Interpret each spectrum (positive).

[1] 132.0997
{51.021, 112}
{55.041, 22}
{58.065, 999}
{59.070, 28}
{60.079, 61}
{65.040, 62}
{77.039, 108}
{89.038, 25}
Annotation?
Likely formula C6H13NO2 ([M+H]+, ion C6H14NO2+). tR 0.3 min.
Peak formulas, by exact mass: m/z 58.065 C3H8N+ loss of C3H6O2; m/z 60.079 C3H10N+ loss of C3H4O2; m/z 65.040 C5H5+ loss of CH9NO2
Possible structures (probability): Alanine betaine, CC(C(=O)[O-])[N+](C)(C)C as [M+H]+, p=0.29; (2-methoxy-2-oxoethyl)-trimethylazanium, COC(=O)C[N+](C)(C)C as [M]+, p=0.07; Beta-alanine betaine, C[N+](C)(C)CCC(=O)[O-] as [M+H]+, p=0.04; (3-hydroxy-2-oxopropyl)-trimethylazanium, C[N+](C)(C)CC(=O)CO as [M]+, p=0.04; something else, p=0.56

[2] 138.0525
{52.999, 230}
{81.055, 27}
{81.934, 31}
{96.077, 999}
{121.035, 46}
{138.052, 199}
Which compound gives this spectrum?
Best ion formula, uncertain: C7H8NO2+. Some main peaks are unassigned, so the spectrum may be mixed. tR 0.3 min.

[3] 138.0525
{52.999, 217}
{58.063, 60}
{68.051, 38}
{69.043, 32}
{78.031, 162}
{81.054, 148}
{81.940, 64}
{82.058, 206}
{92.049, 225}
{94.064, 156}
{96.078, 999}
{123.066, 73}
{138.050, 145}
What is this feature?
Best ion formula, uncertain: C5H9NNaO2+. A better scan would help confirm this. Some main peaks are unassigned, so the spectrum may be mixed. tR 0.3 min.

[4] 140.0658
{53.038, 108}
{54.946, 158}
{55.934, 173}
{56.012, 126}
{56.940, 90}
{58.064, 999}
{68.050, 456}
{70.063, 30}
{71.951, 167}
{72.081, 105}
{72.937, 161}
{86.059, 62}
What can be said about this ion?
Low-mass fragments fit 86.059 C4H8NO+, 58.064 C3H8N+. tR 0.4 min.

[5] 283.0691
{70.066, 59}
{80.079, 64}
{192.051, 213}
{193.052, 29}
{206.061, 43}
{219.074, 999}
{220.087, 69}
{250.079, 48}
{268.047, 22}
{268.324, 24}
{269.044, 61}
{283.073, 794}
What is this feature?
Low-mass fragments fit 70.066 C4H8N+. Formula candidates: C15H11N2O4+, score 0.27. tR 0.4 min.

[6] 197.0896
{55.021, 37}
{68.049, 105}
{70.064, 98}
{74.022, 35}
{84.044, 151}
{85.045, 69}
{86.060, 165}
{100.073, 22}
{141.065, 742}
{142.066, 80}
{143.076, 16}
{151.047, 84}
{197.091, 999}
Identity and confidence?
Likely formula C9H12N2O3 ([M+H]+, ion C9H13N2O3+). tR 0.4 min.
Peak formulas, by exact mass: m/z 68.049 C4H6N+; m/z 70.064 C4H8N+; m/z 74.022 C2H4NO2+; m/z 84.044 C4H6NO+; m/z 86.060 C4H8NO+; m/z 141.065 C6H9N2O2+ loss of C3H4O; m/z 197.091 C9H13N2O3+ (precursor)

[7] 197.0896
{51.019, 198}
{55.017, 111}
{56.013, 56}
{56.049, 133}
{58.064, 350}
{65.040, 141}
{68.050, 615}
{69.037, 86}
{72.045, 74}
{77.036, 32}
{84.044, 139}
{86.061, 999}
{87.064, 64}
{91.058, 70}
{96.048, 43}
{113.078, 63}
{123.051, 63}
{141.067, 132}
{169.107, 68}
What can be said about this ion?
Likely formula C9H12N2O3 ([M+H]+, ion C9H13N2O3+). A better scan would help confirm this. tR 0.4 min.
Peak formulas, by exact mass: m/z 55.017 C3H3O+; m/z 56.013 C2H2NO+; m/z 56.049 C3H6N+; m/z 58.064 C3H8N+; m/z 68.050 C4H6N+; m/z 72.045 C3H6NO+; m/z 84.044 C4H6NO+; m/z 86.061 C4H8NO+; m/z 141.067 C6H9N2O2+ loss of C3H4O

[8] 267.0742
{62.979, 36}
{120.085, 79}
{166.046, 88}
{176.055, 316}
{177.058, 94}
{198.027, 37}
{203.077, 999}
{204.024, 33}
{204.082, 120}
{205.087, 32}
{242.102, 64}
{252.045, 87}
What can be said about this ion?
Best ion formula, uncertain: C10H16N2NaO3S+. A better scan would help confirm this. tR 0.4 min.
Peak formulas, by exact mass: m/z 120.085 C5H14NS+; m/z 166.046 C6H9NNaO3+; m/z 203.077 C9H12N2NaO2+ loss of CH4OS
Possible structures for C10H16N2O3S [M+Na]+ (probability): Cyclo(L-Pro-OMet), C[S+]([O-])CCC1NC(=O)C2CCCN2C1=O, p=0.26; something else, p=0.74

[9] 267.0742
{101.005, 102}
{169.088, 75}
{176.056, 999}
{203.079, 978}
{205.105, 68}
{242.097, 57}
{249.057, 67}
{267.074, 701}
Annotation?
Best ion formula, uncertain: C10H16N2NaO3S+. A better scan would help confirm this. tR 0.4 min.
Peak formulas, by exact mass: m/z 101.005 C4H5OS+; m/z 203.079 C9H12N2NaO2+ loss of CH4OS; m/z 267.074 C10H16N2NaO3S+ (precursor)
Possible structures for C10H16N2O3S [M+Na]+ (probability): Cyclo(L-Pro-OMet), C[S+]([O-])CCC1NC(=O)C2CCCN2C1=O, p=0.26; something else, p=0.74

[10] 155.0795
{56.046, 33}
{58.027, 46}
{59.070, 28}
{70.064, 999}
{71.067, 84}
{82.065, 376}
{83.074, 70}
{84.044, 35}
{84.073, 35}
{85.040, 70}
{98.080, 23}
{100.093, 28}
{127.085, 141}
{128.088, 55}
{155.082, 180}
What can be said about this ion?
[M+H]+ of C7H10N2O2; probably Cyclo-prolylglycine, O=C1NCC(=O)N2CCCC12 or a near isomer. Likely class: Carboxylic acids and derivatives. tR 0.4 min.
Peak formulas, by exact mass: m/z 58.027 C2H4NO+ loss of C5H7NO; m/z 70.064 C4H8N+ loss of C3H3NO2; m/z 82.065 C5H8N+ loss of C2H3NO2; m/z 85.040 C3H5N2O+ loss of C4H6O; m/z 127.085 C6H11N2O+ loss of CO; m/z 155.082 C7H11N2O2+ (precursor)
Possible structures for C7H10N2O2 [M+H]+ (probability): Cyclo-prolylglycine, O=C1NCC(=O)N2CCCC12, p=0.86; something else, p=0.14

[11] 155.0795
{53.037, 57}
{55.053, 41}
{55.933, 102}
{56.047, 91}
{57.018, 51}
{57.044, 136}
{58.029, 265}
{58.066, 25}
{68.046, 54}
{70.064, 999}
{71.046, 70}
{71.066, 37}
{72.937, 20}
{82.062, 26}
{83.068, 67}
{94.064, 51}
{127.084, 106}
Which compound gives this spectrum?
[M+H]+ of C7H10N2O2; a weak lead is Cyclo-prolylglycine, O=C1NCC(=O)N2CCCC12 or something close to it. Likely class: Carboxylic acids and derivatives. tR 0.4 min.
Peak formulas, by exact mass: m/z 53.037 C4H5+; m/z 55.053 C4H7+; m/z 57.044 C2H5N2+ loss of C5H6O2; m/z 58.029 C2H4NO+ loss of C5H7NO; m/z 70.064 C4H8N+ loss of C3H3NO2; m/z 94.064 C6H8N+ loss of CH3NO2
Possible structures for C7H10N2O2 [M+H]+ (probability): Cyclo-prolylglycine, O=C1NCC(=O)N2CCCC12, p=0.66; 3-propylidenepiperazine-2,5-dione, CCC=C1NC(=O)CNC1=O, p=0.12; something else, p=0.22

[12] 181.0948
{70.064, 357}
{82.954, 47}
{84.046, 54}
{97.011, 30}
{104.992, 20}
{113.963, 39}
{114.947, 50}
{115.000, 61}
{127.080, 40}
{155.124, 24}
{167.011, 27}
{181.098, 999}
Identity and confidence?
Composition C9H13N2O2+; not identified further. A better scan would help confirm this. tR 0.4 min.
Peak formulas, by exact mass: m/z 70.064 C4H8N+; m/z 84.046 C4H6NO+ loss of C5H7NO; m/z 181.098 C9H13N2O2+ (precursor)

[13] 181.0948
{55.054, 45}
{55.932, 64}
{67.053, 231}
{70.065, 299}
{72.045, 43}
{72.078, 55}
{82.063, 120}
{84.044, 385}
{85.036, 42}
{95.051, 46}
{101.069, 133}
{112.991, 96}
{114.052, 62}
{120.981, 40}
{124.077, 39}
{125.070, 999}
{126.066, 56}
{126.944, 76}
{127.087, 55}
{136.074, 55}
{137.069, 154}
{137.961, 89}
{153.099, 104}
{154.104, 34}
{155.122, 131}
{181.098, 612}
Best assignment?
Composition C9H13N2O2+; not identified further. A better scan would help confirm this. tR 0.4 min.
Peak formulas, by exact mass: m/z 55.054 C4H7+; m/z 67.053 C5H7+; m/z 70.065 C4H8N+; m/z 72.045 C3H6NO+; m/z 84.044 C4H6NO+ loss of C5H7NO; m/z 101.069 C4H9N2O+ loss of C5H4O; m/z 125.070 C6H9N2O+ loss of C3H4O; m/z 127.087 C6H11N2O+ loss of C3H2O; m/z 136.074 C8H10NO+ loss of CH3NO; m/z 181.098 C9H13N2O2+ (precursor)

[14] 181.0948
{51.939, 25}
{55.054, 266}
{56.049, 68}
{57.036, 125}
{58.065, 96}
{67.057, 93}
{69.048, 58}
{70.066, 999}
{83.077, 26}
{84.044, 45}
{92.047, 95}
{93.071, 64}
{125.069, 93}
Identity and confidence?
Best ion formula, uncertain: C9H13N2O2+. A better scan would help confirm this. tR 0.4 min.
Peak formulas, by exact mass: m/z 55.054 C4H7+; m/z 56.049 C3H6N+; m/z 58.065 C3H8N+; m/z 70.066 C4H8N+; m/z 84.044 C4H6NO+ loss of C5H7NO; m/z 93.071 C7H9+ loss of C2H4N2O2; m/z 125.069 C6H9N2O+ loss of C3H4O

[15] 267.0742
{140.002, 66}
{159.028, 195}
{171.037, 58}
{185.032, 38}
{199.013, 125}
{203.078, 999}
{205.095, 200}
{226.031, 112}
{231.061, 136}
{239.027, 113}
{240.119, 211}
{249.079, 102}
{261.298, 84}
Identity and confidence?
Best ion formula, uncertain: C10H16N2NaO3S+. A better scan would help confirm this. tR 0.4 min.
Peak formulas, by exact mass: m/z 199.013 C5H8N2NaO3S+ loss of C5H8; m/z 203.078 C9H12N2NaO2+ loss of CH4OS; m/z 205.095 C9H14N2NaO2+ loss of CH2OS
Possible structures for C10H16N2O3S [M+Na]+ (probability): Cyclo(L-Pro-OMet), C[S+]([O-])CCC1NC(=O)C2CCCN2C1=O, p=0.26; something else, p=0.74

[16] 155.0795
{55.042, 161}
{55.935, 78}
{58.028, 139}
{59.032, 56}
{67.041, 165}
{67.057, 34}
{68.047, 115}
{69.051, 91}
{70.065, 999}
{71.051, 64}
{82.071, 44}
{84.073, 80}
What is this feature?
Likely formula C7H10N2O2 ([M+H]+, ion C7H11N2O2+). Likely class: Carboxylic acids and derivatives. A better scan would help confirm this. tR 0.4 min.
Peak formulas, by exact mass: m/z 58.028 C2H4NO+ loss of C5H7NO; m/z 70.065 C4H8N+ loss of C3H3NO2
Possible structures for C7H10N2O2 [M+H]+ (probability): Cyclo-prolylglycine, O=C1NCC(=O)N2CCCC12, p=0.31; 3-prop-2-enylpiperazine-2,5-dione, C=CCC1NC(=O)CNC1=O, p=0.12; 3-propan-2-ylidenepiperazine-2,5-dione, CC(C)=C1NC(=O)CNC1=O, p=0.05; 6,7,8,8a-tetrahydro-4H-pyrrolo[1,2-a]pyrazine-1,3-dione, O=C1CN2CCCC2C(=O)N1, p=0.03; something else, p=0.49

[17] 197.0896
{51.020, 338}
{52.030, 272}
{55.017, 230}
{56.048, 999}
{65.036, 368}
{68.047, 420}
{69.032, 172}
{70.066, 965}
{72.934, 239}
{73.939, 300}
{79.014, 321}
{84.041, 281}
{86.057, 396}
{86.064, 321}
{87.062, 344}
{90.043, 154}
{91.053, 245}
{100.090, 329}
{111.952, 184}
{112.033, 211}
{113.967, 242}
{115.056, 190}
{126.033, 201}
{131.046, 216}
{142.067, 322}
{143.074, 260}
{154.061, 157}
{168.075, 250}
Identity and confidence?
Composition C9H13N2O3+; not identified further. A better scan would help confirm this. tR 0.5 min.

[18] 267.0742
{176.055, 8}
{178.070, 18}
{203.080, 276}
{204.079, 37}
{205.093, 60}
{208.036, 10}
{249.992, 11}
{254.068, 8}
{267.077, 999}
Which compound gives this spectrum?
Best ion formula, uncertain: C10H16N2NaO3S+. A better scan would help confirm this. tR 0.5 min.
Peak formulas, by exact mass: m/z 205.093 C9H14N2NaO2+ loss of CH2OS; m/z 267.077 C10H16N2NaO3S+ (precursor)
Possible structures for C10H16N2O3S [M+Na]+ (probability): Cyclo(L-Pro-OMet), C[S+]([O-])CCC1NC(=O)C2CCCN2C1=O, p=0.26; something else, p=0.74

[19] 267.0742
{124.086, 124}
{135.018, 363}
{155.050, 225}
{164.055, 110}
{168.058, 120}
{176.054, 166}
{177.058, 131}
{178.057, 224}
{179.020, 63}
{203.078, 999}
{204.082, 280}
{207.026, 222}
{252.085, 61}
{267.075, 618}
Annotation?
Best ion formula, uncertain: C10H16N2NaO3S+. A better scan would help confirm this. tR 0.5 min.
Peak formulas, by exact mass: m/z 176.054 C10H10NS+ loss of H6NNaO3; m/z 177.058 C7H13O3S+ loss of C3H3N2Na; m/z 203.078 C9H12N2NaO2+ loss of CH4OS; m/z 267.075 C10H16N2NaO3S+ (precursor)
Possible structures for C10H16N2O3S [M+Na]+ (probability): Cyclo(L-Pro-OMet), C[S+]([O-])CCC1NC(=O)C2CCCN2C1=O, p=0.26; something else, p=0.74

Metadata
Species: Antarctic bacteria
Instrument: Agilent QTOF
Preparation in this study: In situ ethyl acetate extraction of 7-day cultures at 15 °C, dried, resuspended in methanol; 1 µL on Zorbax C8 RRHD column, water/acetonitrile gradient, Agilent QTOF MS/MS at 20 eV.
This injection: medium: YEME; treatment: sodium nitroprusside (SNP)
Title: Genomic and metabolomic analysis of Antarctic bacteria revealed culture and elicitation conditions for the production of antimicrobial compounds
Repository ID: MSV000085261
